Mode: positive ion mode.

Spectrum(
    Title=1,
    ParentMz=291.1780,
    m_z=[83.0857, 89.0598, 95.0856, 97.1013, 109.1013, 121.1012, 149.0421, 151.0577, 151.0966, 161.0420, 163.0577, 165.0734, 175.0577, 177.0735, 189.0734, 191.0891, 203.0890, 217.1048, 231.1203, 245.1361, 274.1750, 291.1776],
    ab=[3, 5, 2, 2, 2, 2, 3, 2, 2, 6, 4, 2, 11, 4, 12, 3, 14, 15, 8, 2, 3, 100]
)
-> Tentative composition C18H27OS+. (p = 0.90). Eluted at 10.5 min.
Peak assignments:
  m/z 83.0857 C6H11+
  m/z 95.0856 C7H11+ loss of C11H16OS
  m/z 97.1013 C7H13+ loss of C11H14OS
  m/z 109.1013 C8H13+ loss of C10H14OS
  m/z 121.1012 C9H13+ loss of C9H14OS
  m/z 149.0421 C9H9S+ loss of C9H18O
  m/z 151.0577 C9H11S+ loss of C9H16O
  m/z 161.0420 C10H9S+ loss of C8H18O
  m/z 163.0577 C10H11S+ loss of C8H16O
  m/z 165.0734 C10H13S+ loss of C8H14O
  m/z 175.0577 C11H11S+ loss of C7H16O
  m/z 177.0735 C11H13S+ loss of C7H14O
  m/z 189.0734 C12H13S+ loss of C6H14O
  m/z 191.0891 C12H15S+ loss of C6H12O
  m/z 203.0890 C13H15S+ loss of C5H12O
  m/z 217.1048 C14H17S+ loss of C4H10O
  m/z 231.1203 C15H19S+ loss of C3H8O
  m/z 245.1361 C16H21S+ loss of C2H6O
  m/z 274.1750 C18H26S+•
  m/z 291.1776 precursor

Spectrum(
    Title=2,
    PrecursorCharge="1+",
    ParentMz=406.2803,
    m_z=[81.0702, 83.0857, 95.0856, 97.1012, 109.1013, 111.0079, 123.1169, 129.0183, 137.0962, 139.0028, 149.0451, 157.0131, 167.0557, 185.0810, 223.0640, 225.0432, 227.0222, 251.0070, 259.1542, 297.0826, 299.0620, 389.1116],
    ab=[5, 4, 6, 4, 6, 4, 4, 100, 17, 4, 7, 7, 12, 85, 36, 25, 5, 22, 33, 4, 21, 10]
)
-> [M+NH4]+ of C20H36O7; a weak lead is CCCCCCOC(=O)C(O)(CC(=O)OCCCC)CC(=O)OCCCC or something close to it. (p = 0.53). Eluted at 10.6 min.
Peak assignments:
  m/z 81.0702 C6H9+
  m/z 95.0856 C7H11+
  m/z 109.1013 C8H13+
  m/z 129.0183 C5H5O4+
  m/z 137.0962 C9H13O+
  m/z 149.0451 C5H9O5+
  m/z 157.0131 C6H5O5+
  m/z 167.0557 C5H11O6+
  m/z 185.0810 C9H13O4+
  m/z 259.1542 C13H23O5+ loss of C7H17NO2
Candidates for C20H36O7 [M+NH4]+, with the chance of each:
  0.25 CCCCCCOC(=O)C(O)(CC(=O)OCCCC)CC(=O)OCCCC
  0.10 CCCCCCOC(=O)CC(O)(CC(=O)OCCCC)C(=O)OCCCC (in silico)
  0.65 none of these

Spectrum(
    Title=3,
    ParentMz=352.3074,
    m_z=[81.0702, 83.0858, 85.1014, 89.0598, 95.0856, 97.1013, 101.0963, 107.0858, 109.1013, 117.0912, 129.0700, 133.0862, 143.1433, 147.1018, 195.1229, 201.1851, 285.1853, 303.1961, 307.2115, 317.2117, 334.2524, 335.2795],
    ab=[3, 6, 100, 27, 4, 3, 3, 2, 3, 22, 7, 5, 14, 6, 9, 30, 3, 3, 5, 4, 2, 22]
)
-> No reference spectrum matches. No confident formula. Small ions: 147.1018 C7H15O3+, 143.1433 C9H19O+, 129.0700 C10H9+, 117.0912 C6H13O2+, 89.0598 C4H9O2+, 85.1014 C6H13+, 83.0858 C6H11+. Possible markers: 89.0598 (polyethylene glycol unit). Eluted at 10.3 min.

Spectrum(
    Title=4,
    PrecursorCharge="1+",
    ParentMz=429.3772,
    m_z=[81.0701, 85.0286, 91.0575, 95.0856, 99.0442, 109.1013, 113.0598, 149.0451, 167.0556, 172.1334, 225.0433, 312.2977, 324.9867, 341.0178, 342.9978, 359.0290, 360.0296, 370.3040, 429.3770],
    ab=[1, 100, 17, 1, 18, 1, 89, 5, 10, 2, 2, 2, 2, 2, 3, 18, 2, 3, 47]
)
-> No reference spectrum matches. No confident formula. Small ions: 113.0598 C6H9O2+, 99.0442 C5H7O2+, 85.0286 C4H5O2+. Eluted at 10.4 min.

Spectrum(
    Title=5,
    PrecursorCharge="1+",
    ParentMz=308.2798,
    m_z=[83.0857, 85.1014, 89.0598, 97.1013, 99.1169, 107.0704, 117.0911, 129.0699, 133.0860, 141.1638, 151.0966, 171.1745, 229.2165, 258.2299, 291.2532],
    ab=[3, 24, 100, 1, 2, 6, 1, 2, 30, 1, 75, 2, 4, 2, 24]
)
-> [M+NH4]+ of C16H34O4; a weak lead is 2-[2-(2-decoxyethoxy)ethoxy]ethanol, CCCCCCCCCCOCCOCCOCCO or something close to it. (p = 0.56). Eluted at 10.4 min.
Peak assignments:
  m/z 85.1014 C6H13+
  m/z 107.0704 C4H11O3+
  m/z 151.0966 C6H15O4+ loss of C10H23N
  m/z 229.2165 C14H29O2+ loss of C2H9NO2
  m/z 291.2532 C16H35O4+ loss of NH3
Candidates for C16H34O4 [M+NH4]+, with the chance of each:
  0.56 2-[2-(2-decoxyethoxy)ethoxy]ethanol, CCCCCCCCCCOCCOCCOCCO
  0.11 2-[2-[2-(8-methylnonoxy)ethoxy]ethoxy]ethanol, CC(C)CCCCCCCOCCOCCOCCO
  0.33 none of these

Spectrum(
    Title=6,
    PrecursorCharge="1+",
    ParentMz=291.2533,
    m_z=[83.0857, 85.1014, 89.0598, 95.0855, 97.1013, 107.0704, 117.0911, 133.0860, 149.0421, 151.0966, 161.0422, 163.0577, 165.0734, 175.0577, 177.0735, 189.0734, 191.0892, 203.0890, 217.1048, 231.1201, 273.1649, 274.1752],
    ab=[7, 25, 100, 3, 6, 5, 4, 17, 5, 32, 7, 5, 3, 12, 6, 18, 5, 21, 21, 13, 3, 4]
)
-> [M+H]+ of C16H34O4; a weak lead is 2-[2-(2-decoxyethoxy)ethoxy]ethanol, CCCCCCCCCCOCCOCCOCCO or something close to it. (p = 0.54). Eluted at 10.4 min.
Peak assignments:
  m/z 83.0857 C6H11+
  m/z 85.1014 C6H13+
  m/z 97.1013 C7H13+ loss of C9H22O4
  m/z 107.0704 C4H11O3+ loss of C12H24O
  m/z 151.0966 C6H15O4+ loss of C10H20
Candidates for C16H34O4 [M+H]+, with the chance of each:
  0.54 2-[2-(2-decoxyethoxy)ethoxy]ethanol, CCCCCCCCCCOCCOCCOCCO
  0.07 2-[2-[2-(8-methylnonoxy)ethoxy]ethoxy]ethanol, CC(C)CCCCCCCOCCOCCOCCO
  0.03 2-[2-[2-(3-methylnonoxy)ethoxy]ethoxy]ethanol, CCCCCCC(C)CCOCCOCCOCCO
  0.03 2-[2-[2-(7-methylnonoxy)ethoxy]ethoxy]ethanol, CCC(C)CCCCCCOCCOCCOCCO
  0.33 none of these

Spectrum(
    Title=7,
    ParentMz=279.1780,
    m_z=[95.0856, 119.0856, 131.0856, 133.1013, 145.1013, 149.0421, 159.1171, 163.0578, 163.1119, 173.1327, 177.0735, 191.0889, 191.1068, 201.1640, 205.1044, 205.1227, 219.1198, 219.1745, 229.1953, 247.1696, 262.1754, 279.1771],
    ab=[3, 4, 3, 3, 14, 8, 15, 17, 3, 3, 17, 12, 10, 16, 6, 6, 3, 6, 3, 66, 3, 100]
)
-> Tentative composition C17H27OS+. This scan alone may not settle the call. (p = 0.80). Eluted at 10.4 min.
Peak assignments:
  m/z 95.0856 C7H11+ loss of C10H16OS
  m/z 119.0856 C9H11+ loss of C8H16OS
  m/z 131.0856 C10H11+ loss of C7H16OS
  m/z 133.1013 C10H13+ loss of C7H14OS
  m/z 145.1013 C11H13+ loss of C6H14OS
  m/z 149.0421 C9H9S+ loss of C8H18O
  m/z 159.1171 C12H15+ loss of C5H12OS
  m/z 163.0578 C10H11S+ loss of C7H16O
  m/z 163.1119 C11H15O+ loss of C6H12S
  m/z 173.1327 C13H17+ loss of C4H10OS
  m/z 177.0735 C11H13S+ loss of C6H14O
  m/z 191.0889 C12H15S+ loss of C5H12O
  m/z 201.1640 C15H21+ loss of C2H6OS
  m/z 205.1044 C13H17S+ loss of C4H10O
  m/z 219.1198 C14H19S+ loss of C3H8O
  m/z 219.1745 C15H23O+ loss of C2H4S
  m/z 229.1953 C17H25+ loss of H2OS
  m/z 279.1771 precursor

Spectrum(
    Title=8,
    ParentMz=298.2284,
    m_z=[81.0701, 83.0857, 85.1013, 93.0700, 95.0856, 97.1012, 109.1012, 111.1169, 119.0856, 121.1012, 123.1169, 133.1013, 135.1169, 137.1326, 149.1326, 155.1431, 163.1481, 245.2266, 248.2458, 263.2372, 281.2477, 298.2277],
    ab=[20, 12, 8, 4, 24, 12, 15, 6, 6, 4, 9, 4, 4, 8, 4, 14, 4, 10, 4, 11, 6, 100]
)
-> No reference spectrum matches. No confident formula. Small ions: 163.1481 C12H19+, 149.1326 C11H17+, 137.1326 C10H17+, 135.1169 C10H15+, 133.1013 C10H13+, 123.1169 C9H15+, 121.1012 C9H13+, 119.0856 C9H11+, 111.1169 C8H15+, 109.1012 C8H13+, 97.1012 C7H13+, 95.0856 C7H11+, 93.0700 C7H9+, 85.1013 C6H13+, 83.0857 C6H11+, 81.0701 C6H9+. Eluted at 10.6 min.

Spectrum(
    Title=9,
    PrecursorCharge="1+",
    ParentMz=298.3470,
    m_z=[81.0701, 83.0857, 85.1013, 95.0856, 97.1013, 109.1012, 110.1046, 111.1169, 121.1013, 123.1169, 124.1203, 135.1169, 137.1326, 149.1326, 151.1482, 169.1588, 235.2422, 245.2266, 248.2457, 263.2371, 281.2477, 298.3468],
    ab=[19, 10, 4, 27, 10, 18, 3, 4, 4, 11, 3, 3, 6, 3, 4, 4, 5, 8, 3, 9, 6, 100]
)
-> Tentative composition C20H44N+. Eluted at 10.6 min.

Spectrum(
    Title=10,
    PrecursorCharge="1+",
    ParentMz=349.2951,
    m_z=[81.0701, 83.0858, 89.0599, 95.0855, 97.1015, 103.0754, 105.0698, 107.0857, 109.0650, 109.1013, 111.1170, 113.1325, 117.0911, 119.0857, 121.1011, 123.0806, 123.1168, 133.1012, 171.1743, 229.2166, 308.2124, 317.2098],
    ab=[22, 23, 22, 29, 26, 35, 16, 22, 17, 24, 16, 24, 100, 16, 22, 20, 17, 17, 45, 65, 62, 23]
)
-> Likely formula C19H40O5 ([M+H]+, ion C19H41O5+). This scan alone may not settle the call. (p = 0.92). Eluted at 10.7 min.
Peak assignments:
  m/z 81.0701 C6H9+
  m/z 83.0858 C6H11+
  m/z 95.0855 C7H11+
  m/z 97.1015 C7H13+
  m/z 103.0754 C5H11O2+
  m/z 105.0698 C8H9+
  m/z 107.0857 C8H11+
  m/z 109.0650 C7H9O+
  m/z 109.1013 C8H13+
  m/z 111.1170 C8H15+
  m/z 113.1325 C8H17+
  m/z 117.0911 C6H13O2+
  m/z 119.0857 C9H11+
  m/z 121.1011 C9H13+
  m/z 123.0806 C8H11O+
  m/z 123.1168 C9H15+
  m/z 133.1012 C10H13+
  m/z 171.1743 C11H23O+ loss of C8H18O4
  m/z 229.2166 C14H29O2+ loss of C5H12O3
Candidates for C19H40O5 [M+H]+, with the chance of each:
  0.07 CCCCCCCCCCOCCOCCOCCOCC(C)O (in silico)
  0.03 CCCCCCCCCCOCC(C)OCCOCCOCCO (in silico)
  0.90 none of these

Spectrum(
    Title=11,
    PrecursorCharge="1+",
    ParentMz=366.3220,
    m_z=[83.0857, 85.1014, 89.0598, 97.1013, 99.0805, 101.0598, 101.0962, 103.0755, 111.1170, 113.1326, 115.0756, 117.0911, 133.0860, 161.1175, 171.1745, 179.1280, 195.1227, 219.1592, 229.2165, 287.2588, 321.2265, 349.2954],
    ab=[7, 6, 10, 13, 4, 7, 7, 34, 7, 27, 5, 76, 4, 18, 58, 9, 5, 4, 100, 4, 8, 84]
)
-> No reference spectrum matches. No confident formula. Precursor loses NH3 to 349.2954. Small ions: 161.1175 C8H17O3+, 117.0911 C6H13O2+, 115.0756 C6H11O2+, 113.1326 C8H17+, 111.1170 C8H15+, 103.0755 C5H11O2+, 101.0962 C6H13O+, 101.0598 C5H9O2+, 97.1013 C7H13+, 89.0598 C4H9O2+, 85.1014 C6H13+, 83.0857 C6H11+. Eluted at 10.7 min.

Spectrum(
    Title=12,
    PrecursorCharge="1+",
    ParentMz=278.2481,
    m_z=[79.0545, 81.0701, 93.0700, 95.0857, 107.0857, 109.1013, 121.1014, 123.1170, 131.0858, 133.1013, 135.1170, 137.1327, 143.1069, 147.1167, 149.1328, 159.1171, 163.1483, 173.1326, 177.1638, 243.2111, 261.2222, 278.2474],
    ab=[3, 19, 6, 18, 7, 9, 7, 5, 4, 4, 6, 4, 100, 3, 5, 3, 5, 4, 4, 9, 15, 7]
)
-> Ion formula C18H32NO+; adduct and structure open. Eluted at 10.4 min.

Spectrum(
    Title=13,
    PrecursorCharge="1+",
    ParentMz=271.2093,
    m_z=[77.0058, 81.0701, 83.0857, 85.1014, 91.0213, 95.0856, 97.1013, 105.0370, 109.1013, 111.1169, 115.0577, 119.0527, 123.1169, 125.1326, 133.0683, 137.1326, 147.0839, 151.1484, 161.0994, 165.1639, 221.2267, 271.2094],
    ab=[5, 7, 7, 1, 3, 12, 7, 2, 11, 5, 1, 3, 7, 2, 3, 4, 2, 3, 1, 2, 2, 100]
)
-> Likely formula C16H30OS ([M+H]+, ion C16H31OS+). (p = 0.88). Eluted at 10.5 min.
Peak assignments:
  m/z 77.0058 C2H5OS+ loss of C14H26
  m/z 81.0701 C6H9+ loss of C10H22OS
  m/z 83.0857 C6H11+ loss of C10H20OS
  m/z 85.1014 C6H13+ loss of C10H18OS
  m/z 91.0213 C3H7OS+ loss of C13H24
  m/z 95.0856 C7H11+ loss of C9H20OS
  m/z 97.1013 C7H13+ loss of C9H18OS
  m/z 105.0370 C4H9OS+ loss of C12H22
  m/z 109.1013 C8H13+ loss of C8H18OS
  m/z 111.1169 C8H15+ loss of C8H16OS
  m/z 115.0577 C6H11S+ loss of C10H20O
  m/z 119.0527 C5H11OS+ loss of C11H20
  m/z 123.1169 C9H15+ loss of C7H16OS
  m/z 125.1326 C9H17+ loss of C7H14OS
  m/z 133.0683 C6H13OS+ loss of C10H18
  m/z 137.1326 C10H17+ loss of C6H14OS
  m/z 147.0839 C7H15OS+ loss of C9H16
  m/z 151.1484 C11H19+ loss of C5H12OS
  m/z 161.0994 C8H17OS+ loss of C8H14
  m/z 165.1639 C12H21+ loss of C4H10OS
  m/z 221.2267 C16H29+ loss of H2OS
  m/z 271.2094 precursor

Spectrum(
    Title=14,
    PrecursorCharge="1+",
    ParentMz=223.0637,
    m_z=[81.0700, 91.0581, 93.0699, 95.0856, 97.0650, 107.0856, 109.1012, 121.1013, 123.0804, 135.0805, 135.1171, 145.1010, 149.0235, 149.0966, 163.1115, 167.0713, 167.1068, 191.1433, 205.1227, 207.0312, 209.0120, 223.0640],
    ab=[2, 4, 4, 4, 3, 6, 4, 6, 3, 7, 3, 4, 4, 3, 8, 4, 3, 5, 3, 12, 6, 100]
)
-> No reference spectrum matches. No confident formula. Small ions: 135.0805 C9H11O+, 107.0856 C8H11+, 97.0650 C6H9O+, 95.0856 C7H11+, 93.0699 C7H9+, 81.0700 C6H9+. Eluted at 10.6 min.

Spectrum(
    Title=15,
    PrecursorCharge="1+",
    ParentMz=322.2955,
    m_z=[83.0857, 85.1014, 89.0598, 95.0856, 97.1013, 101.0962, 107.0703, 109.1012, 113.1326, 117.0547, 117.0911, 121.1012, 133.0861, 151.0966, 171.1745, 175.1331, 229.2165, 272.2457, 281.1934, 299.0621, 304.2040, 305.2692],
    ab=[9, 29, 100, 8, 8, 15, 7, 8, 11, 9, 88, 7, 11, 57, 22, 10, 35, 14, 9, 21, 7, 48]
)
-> [M+NH4]+ of C17H36O4; a weak lead is 2-[2-(2-undecoxyethoxy)ethoxy]ethanol, CCCCCCCCCCCOCCOCCOCCO or something close to it. (p = 0.51). Eluted at 10.7 min.
Peak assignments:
  m/z 83.0857 C6H11+
  m/z 85.1014 C6H13+
  m/z 95.0856 C7H11+
  m/z 97.1013 C7H13+
  m/z 101.0962 C6H13O+
  m/z 107.0703 C4H11O3+
  m/z 109.1012 C8H13+
  m/z 113.1326 C8H17+
  m/z 117.0547 C5H9O3+
  m/z 117.0911 C6H13O2+
  m/z 121.1012 C9H13+
  m/z 151.0966 C6H15O4+ loss of C11H25N
  m/z 171.1745 C11H23O+ loss of C6H17NO3
  m/z 175.1331 C9H19O3+ loss of C8H21NO
  m/z 229.2165 C14H29O2+ loss of C3H11NO2
  m/z 305.2692 C17H37O4+ loss of NH3
Candidates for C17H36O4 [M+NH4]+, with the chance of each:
  0.21 2-[2-(2-undecoxyethoxy)ethoxy]ethanol, CCCCCCCCCCCOCCOCCOCCO
  0.04 2-[2-[2-(4-methyldecoxy)ethoxy]ethoxy]ethanol, CCCCCCC(C)CCCOCCOCCOCCO
  0.75 none of these

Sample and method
Source given for the study: environmental samples
Mass spectrometer: Q Exactive
Study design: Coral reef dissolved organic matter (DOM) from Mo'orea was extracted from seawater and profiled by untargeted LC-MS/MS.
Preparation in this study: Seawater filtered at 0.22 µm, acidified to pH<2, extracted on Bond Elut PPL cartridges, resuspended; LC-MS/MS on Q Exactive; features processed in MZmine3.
Setting: coral reef, Mo'orea
Material: seawater DOM (PPL extract)
Method: Q Exactive LC-MS/MS, PPL extract
Data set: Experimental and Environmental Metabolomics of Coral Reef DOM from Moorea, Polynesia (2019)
